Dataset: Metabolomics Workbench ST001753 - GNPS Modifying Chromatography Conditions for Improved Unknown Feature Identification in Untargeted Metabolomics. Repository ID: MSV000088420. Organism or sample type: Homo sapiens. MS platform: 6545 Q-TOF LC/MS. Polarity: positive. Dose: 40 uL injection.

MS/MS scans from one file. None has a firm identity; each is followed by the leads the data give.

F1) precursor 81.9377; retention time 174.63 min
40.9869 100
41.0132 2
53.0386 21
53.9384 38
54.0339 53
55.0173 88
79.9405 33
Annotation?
No annotation.

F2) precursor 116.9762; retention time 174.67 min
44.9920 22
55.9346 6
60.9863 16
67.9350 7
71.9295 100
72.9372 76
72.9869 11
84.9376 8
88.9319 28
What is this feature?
Reads as inorganic or metal-containing ion. Estimated probability 0.80.

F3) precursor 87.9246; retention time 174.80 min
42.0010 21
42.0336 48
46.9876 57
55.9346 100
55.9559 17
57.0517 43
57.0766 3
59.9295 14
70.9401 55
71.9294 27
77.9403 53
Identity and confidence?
Reads as inorganic or metal-containing ion. Estimated probability 0.80.

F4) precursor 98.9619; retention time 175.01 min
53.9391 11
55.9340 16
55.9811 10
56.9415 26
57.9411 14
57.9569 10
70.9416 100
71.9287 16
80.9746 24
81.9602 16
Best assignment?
Reads as inorganic or metal-containing ion. Estimated probability 0.80.

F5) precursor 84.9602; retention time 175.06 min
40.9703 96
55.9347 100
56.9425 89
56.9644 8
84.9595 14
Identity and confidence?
Reads as inorganic or metal-containing ion. Estimated probability 0.80.

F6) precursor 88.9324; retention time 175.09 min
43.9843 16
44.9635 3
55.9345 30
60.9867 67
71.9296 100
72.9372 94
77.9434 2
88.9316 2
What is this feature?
Reads as inorganic or metal-containing ion. Estimated probability 0.80.

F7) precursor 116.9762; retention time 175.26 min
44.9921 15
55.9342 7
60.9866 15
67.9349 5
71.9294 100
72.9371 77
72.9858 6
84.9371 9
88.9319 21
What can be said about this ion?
Reads as inorganic or metal-containing ion. Estimated probability 0.80.

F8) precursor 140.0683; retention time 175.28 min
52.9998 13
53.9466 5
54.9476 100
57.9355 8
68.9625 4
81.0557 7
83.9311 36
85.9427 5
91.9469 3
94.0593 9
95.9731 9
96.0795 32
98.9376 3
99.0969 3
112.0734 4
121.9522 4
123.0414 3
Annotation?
Best ion formula, uncertain: C5H11NNaO2+. The call may need more than this one scan. Much of the strong signal is not assigned to this ion.
